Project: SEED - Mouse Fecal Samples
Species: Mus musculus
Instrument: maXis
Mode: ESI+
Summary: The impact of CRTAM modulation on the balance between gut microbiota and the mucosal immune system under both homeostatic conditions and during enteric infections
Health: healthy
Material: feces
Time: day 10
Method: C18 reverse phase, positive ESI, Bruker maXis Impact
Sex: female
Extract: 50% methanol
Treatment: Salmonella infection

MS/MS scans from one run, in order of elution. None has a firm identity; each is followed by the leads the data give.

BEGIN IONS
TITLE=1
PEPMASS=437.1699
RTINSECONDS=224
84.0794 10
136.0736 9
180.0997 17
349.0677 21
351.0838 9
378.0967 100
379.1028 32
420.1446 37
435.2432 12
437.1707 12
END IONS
By mass alone: 84.0794 C5H10N+. Candidate ion formulas, none certain: C24H26ClN4O2+ (84% of fragment height); C21H29N2O6S+ (84% of fragment height). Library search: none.

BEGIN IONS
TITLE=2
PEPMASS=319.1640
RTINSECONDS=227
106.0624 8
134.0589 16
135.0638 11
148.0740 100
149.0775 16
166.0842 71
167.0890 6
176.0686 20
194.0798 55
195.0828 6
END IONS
C17H23N2O4+; most likely C17H22N2O4 as [M+H]+. No structure assigned.
Peak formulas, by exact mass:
  194.0798 C10H12NO3+
  176.0686 C10H10NO2+
  166.0842 C9H12NO2+
  148.0740 C9H10NO+
  135.0638 C5H11O4+
  134.0589 C8H8NO+

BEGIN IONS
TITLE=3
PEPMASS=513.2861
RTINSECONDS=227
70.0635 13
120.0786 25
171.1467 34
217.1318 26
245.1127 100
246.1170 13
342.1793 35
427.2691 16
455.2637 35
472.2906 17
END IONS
By mass alone: 70.0635 C4H8N+. No confident formula. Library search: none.

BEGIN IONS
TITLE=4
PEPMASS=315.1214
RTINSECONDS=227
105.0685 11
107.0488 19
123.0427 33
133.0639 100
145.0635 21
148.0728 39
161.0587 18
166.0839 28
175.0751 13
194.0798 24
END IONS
C18H19O5+; most likely C18H18O5 as [M+H]+. No structure assigned.
Peak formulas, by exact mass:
  161.0587 C10H9O2+
  145.0635 C10H9O+
  133.0639 C9H9O+
  123.0427 C7H7O2+
  107.0488 C7H7O+
  105.0685 C8H9+

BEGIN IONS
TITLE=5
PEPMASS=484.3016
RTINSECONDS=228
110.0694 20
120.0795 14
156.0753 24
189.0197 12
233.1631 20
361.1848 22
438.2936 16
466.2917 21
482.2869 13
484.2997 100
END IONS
Ion formula probably C24H42N3O7+. This scan alone may not settle the call.
Peak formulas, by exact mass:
  484.2997 C24H42N3O7+ precursor
  438.2936 C23H40N3O5+ (CH2O2 lost)
  233.1631 C14H21N2O+
  156.0753 C6H10N3O2+
  120.0795 C8H10N+
  110.0694 C5H8N3+

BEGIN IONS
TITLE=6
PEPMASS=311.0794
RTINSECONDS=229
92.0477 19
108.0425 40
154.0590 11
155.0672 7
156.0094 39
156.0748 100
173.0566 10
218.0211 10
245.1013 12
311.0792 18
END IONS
Likely Sulfadimethoxine, COc1cc(NS(=O)(=O)c2ccc(N)cc2)nc(OC)n1 (C12H14N4O4S, [M+H]+). Class: Benzene and substituted derivatives.
Chance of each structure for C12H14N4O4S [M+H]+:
  Sulfadimethoxine, COc1cc(NS(=O)(=O)c2ccc(N)cc2)nc(OC)n1, p=79%
  sulphamoprine, COc1cc(OC)nc(NS(=O)(=O)c2ccc(N)cc2)n1, p=9%
  Sulfadoxine, COc1ncnc(NS(=O)(=O)c2ccc(N)cc2)c1OC, p=5%
  not listed, p=7%
Peak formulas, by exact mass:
  311.0792 C12H15N4O4S+ precursor
  245.1013 C12H13N4O2+ (H2O2S lost)
  218.0211 C6H8N3O4S+ (piece *S(=O)(=O)Nc1cc(OC)nc(OC)n1)
  156.0748 C6H10N3O2+ (piece *Nc1cc(OC)nc(OC)n1)
  156.0094 C6H6NO2S+ (piece *S(=O)(=O)c1ccc(N)cc1)
  154.0590 C6H8N3O2+ (piece *Nc1cc(OC)nc(OC)n1)
  108.0425 C6H6NO+
  92.0477 C6H6N+ (piece *c1ccc(N)cc1)

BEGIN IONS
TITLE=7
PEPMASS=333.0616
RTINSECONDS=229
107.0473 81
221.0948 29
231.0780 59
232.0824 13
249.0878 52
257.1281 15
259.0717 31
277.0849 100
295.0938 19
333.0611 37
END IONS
Ion formula C12H14N4NaO4S+; adduct and structure open. Another ion of the same compound would help confirm this.

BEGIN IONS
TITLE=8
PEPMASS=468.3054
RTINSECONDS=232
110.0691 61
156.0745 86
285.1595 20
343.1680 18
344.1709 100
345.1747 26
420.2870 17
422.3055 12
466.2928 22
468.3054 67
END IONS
Ion formula probably C24H42N3O6+.

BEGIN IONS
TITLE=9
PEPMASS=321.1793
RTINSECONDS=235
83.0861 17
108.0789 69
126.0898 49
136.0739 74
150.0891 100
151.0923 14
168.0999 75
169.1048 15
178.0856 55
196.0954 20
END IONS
C17H25N2O4+; most likely C17H24N2O4 as [M+H]+. No structure assigned.
Peak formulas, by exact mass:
  196.0954 C10H14NO3+
  178.0856 C10H12NO2+
  168.0999 C9H14NO2+
  150.0891 C9H12NO+
  136.0739 C8H10NO+
  126.0898 C7H12NO+
  108.0789 C7H10N+

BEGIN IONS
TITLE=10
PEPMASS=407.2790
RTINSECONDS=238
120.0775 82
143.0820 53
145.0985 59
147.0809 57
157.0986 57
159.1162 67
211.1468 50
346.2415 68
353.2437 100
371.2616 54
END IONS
Ion formula C24H39O5+; adduct and structure open.

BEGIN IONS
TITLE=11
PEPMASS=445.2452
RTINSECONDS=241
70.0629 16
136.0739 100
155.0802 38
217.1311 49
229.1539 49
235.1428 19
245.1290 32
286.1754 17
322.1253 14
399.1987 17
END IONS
Neutral losses: C2H6O to 399.1987. No confident formula. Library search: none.

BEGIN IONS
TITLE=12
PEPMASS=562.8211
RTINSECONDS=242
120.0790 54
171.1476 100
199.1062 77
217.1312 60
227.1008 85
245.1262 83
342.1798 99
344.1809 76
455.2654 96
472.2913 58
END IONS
No confident formula. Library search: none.

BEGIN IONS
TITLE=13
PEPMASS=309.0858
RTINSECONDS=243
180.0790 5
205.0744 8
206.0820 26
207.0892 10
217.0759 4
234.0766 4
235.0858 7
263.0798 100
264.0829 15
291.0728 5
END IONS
Likely Flazin, O=C(O)c1cc2c([nH]c3ccccc32)c(-c2ccc(CO)o2)n1 (C17H12N2O4, [M+H]+). Class: Harmala alkaloids.
Chance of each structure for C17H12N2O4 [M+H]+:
  Flazin, O=C(O)c1cc2c([nH]c3ccccc32)c(-c2ccc(CO)o2)n1, p=81%
  not listed, p=19%
Peak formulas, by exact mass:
  291.0728 C17H11N2O3+ (H2O lost)
  263.0798 C16H11N2O2+ (CH2O2 lost)
  235.0858 C15H11N2O+ (C2H2O3 lost)
  207.0892 C14H11N2+
  205.0744 C14H9N2+
  180.0790 C13H10N+

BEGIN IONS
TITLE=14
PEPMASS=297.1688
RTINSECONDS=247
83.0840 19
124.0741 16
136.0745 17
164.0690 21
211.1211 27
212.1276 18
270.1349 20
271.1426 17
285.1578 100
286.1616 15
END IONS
By mass alone: 83.0840 C6H11+. No confident formula. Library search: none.

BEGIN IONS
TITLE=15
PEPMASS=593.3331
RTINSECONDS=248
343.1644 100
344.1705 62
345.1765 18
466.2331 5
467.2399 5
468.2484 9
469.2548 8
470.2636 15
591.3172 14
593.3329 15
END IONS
C33H45N4O6+; most likely C33H44N4O6 as [M+H]+. No structure assigned. Class: Tetrapyrroles and derivatives.
Chance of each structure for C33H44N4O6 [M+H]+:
  CCC1=C(C)C(=O)NC1CC1=NC(=Cc2[nH]c(CC3NC(=O)C(CC)C3C)c(C)c2CCC(=O)O)C(CCC(=O)O)=C1C (in silico), p=12%
  CCC=C(C)C(Cc1[nH]c(C=C2N=C(CC3NC(=O)C(C)=C3CC)C(C)=C2CCC(=O)O)c(CCC(=O)O)c1C)NC=O, p=4%
  not listed, p=84%
Peak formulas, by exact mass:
  593.3329 C33H45N4O6+ precursor
  469.2548 C28H37O6+
  467.2399 C28H35O6+
  466.2331 C31H32NO3+
  344.1705 C22H22N3O+

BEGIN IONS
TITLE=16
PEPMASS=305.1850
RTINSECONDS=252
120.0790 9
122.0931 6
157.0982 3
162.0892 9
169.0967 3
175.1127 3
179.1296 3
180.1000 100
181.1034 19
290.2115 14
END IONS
Candidate ion formulas, none certain: C17H25N2O3+ (64% of fragment height). If right, neutral C17H24N2O3, [M+H]+. Assuming C17H25N2O3+: peaks explained: 180.1000 C10H14NO2+, 162.0892 C10H12NO+, 120.0790 C8H10N+. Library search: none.

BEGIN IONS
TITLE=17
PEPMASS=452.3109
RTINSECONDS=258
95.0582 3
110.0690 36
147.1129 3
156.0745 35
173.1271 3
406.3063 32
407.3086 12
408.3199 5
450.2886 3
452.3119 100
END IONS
Neutral losses: CO2 to 408.3199. No confident formula. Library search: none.

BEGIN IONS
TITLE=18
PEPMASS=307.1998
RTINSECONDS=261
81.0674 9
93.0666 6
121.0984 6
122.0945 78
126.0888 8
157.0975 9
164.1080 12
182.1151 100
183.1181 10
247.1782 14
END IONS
Ion formula probably C17H27N2O3+.
Peak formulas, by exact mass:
  247.1782 C15H23N2O+ (C2H4O2 lost)
  182.1151 C10H16NO2+
  126.0888 C7H12NO+
  122.0945 C8H12N+

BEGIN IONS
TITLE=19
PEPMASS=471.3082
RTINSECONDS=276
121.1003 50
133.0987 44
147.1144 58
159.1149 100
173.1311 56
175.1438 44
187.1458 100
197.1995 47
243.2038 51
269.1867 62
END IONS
By mass alone: 173.1311 C13H17+, 121.1003 C9H13+. No confident formula. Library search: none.

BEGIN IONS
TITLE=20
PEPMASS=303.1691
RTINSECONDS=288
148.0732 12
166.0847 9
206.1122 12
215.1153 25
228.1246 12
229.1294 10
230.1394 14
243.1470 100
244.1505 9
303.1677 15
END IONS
Tentatively CCC1=C(C)C(=O)NC1=Cc1[nH]c(C)c(CCC(=O)O)c1C or a related isomer (C17H22N2O3, [M+H]+). Class: Tetrapyrroles and derivatives.
Chance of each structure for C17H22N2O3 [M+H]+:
  CCC1=C(C)C(=O)NC1=Cc1[nH]c(C)c(CCC(=O)O)c1C, p=20%
  CCC1=C(CC)C(=Cc2[nH]cc(CCC(=O)O)c2C)NC1=O, p=4%
  CCC1=C(C)C(=O)NC1=Cc1cc(C)c(CCCC(=O)O)[nH]1, p=3%
  not listed, p=73%
Peak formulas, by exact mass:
  303.1677 C17H23N2O3+ precursor
  243.1470 C15H19N2O+ (C2H4O2 lost)
  229.1294 C14H17N2O+ (C3H6O2 lost)
  215.1153 C13H15N2O+ (C4H8O2 lost)
  166.0847 C9H12NO2+
  148.0732 C9H10NO+

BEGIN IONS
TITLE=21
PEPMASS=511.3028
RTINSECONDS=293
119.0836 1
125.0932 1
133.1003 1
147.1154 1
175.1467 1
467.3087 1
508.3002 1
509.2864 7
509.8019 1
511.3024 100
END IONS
Ion formula C29H44NaO6+; adduct and structure open. Another ion of the same compound would help confirm this.

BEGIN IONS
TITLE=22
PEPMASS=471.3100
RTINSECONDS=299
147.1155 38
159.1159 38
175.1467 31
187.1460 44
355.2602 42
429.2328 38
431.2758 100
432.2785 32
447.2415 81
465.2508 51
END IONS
C29H43O5+; most likely C29H42O5 as [M+H]+. No structure assigned. This scan alone may not settle the call.
Peak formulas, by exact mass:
  431.2758 C26H39O5+ (C3H4 lost)
  355.2602 C24H35O2+
  187.1460 C14H19+
  175.1467 C13H19+
  159.1159 C12H15+
  147.1155 C11H15+

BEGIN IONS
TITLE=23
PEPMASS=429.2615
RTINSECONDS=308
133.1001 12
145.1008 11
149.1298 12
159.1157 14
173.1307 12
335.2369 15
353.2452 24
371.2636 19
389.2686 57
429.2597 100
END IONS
Ion formula probably C24H38NaO5+. Another ion of the same compound would help confirm this.
Peak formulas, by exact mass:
  429.2597 C24H38NaO5+ precursor
  353.2452 C24H33O2+ (H5NaO3 lost)
  173.1307 C13H17+
  159.1157 C12H15+
  145.1008 C11H13+
  133.1001 C10H13+

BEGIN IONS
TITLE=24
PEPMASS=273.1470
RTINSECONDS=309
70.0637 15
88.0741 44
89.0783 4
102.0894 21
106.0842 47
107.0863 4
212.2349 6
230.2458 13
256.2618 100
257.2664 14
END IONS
By mass alone: 106.0842 C4H12NO2+, 88.0741 C4H10NO+, 70.0637 C4H8N+. Commonly read as 70.0637 (proline immonium), though other structures fit. No confident formula. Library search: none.

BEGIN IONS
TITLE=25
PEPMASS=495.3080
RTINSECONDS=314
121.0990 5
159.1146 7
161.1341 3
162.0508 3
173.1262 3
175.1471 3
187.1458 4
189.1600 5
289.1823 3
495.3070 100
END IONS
C29H44NaO5+; most likely C29H44O5 as [M+Na]+. No structure assigned. Another ion of the same compound would help confirm this.
Peak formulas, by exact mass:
  495.3070 C29H44NaO5+ precursor
  187.1458 C14H19+
  175.1471 C13H19+
  159.1146 C12H15+
  121.0990 C9H13+

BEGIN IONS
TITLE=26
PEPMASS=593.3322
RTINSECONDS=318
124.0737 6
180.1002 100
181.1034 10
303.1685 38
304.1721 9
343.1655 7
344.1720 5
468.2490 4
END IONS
Tentatively Urobilinogen, CCC1=C(C)C(Cc2[nH]c(Cc3[nH]c(CC4NC(=O)C(C)=C4CC)c(C)c3CCC(=O)O)c(CCC(=O)O)c2C)NC1=O (C33H44N4O6, [M+H]+). Class: Tetrapyrroles and derivatives.
Chance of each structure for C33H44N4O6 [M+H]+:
  Urobilinogen, CCC1=C(C)C(Cc2[nH]c(Cc3[nH]c(CC4NC(=O)C(C)=C4CC)c(C)c3CCC(=O)O)c(CCC(=O)O)c2C)NC1=O, p=65%
  CCC1=C(C)C(Cc2[nH]c(Cc3[nH]c(CC4NC(=O)C(CC)=C4C)c(C)c3CCC(=O)O)c(CCC(=O)O)c2C)NC1=O, p=6%
  not listed, p=29%
Peak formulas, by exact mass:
  468.2490 C31H34NO3+
  344.1720 C22H22N3O+
  343.1655 C24H23O2+
  303.1685 C17H23N2O3+
  180.1002 C10H14NO2+
  124.0737 C7H10NO+

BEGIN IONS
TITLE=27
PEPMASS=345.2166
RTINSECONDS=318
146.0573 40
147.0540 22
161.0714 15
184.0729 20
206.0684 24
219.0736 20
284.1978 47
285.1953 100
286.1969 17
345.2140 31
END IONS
C20H29N2O3+; most likely C20H28N2O3 as [M+H]+. No structure assigned.
Peak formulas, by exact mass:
  345.2140 C20H29N2O3+ precursor
  285.1953 C18H25N2O+ (C2H4O2 lost)
  284.1978 C19H26NO+ (CH3NO2 lost)
  219.0736 C11H11N2O3+
  184.0729 C12H10NO+
  147.0540 C8H7N2O+
  146.0573 C9H8NO+

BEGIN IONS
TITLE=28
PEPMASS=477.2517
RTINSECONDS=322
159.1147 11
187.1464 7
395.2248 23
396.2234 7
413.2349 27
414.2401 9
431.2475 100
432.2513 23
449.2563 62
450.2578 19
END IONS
Neutral losses: CO to 449.2563, CH2O2 + H2O to 413.2349. No confident formula. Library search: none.

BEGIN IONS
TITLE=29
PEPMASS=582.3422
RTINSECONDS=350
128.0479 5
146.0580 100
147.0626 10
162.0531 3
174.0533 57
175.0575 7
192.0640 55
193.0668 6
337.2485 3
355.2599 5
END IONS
C34H48NO7+; most likely C34H47NO7 as [M+H]+. No structure assigned. Class: Steroids and steroid derivatives. This scan alone may not settle the call.
Chance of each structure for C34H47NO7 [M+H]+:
  CC(CCC(=O)O)C1CCC2C3C(O)CC4CC(OC(=O)CC5C(=O)Nc6ccccc65)CCC4(C)C3CC(O)C12C (in silico), p=15%
  not listed, p=85%
Peak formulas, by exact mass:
  355.2599 C24H35O2+
  192.0640 C10H10NO3+
  174.0533 C10H8NO2+
  146.0580 C9H8NO+
  128.0479 C9H6N+

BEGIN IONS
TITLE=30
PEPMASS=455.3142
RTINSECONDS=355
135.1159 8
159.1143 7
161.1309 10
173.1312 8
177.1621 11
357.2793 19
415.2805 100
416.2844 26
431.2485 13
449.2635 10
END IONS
Ion formula C29H43O4+; adduct and structure open. This scan alone may not settle the call.
Peak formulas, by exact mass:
  415.2805 C26H39O4+ (C3H4 lost)
  177.1621 C13H21+
  173.1312 C13H17+
  161.1309 C12H17+
  159.1143 C12H15+
  135.1159 C10H15+
